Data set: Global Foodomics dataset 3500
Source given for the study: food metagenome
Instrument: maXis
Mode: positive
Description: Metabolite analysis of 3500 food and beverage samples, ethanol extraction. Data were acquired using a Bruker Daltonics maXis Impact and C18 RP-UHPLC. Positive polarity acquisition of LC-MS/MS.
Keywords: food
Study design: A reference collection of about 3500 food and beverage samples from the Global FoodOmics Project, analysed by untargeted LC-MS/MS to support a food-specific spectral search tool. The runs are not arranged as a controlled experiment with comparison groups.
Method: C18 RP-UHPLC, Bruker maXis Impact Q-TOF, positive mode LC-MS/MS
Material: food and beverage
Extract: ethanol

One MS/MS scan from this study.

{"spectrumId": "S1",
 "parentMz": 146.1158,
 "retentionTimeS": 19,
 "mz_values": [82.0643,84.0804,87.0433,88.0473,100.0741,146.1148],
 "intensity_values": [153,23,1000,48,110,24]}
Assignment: Precursor loses C2H6O to 100.0741, C3H9N to 87.0433. Low-mass fragments fit 87.0433 C4H7O2+. Formula: undetermined. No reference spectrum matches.
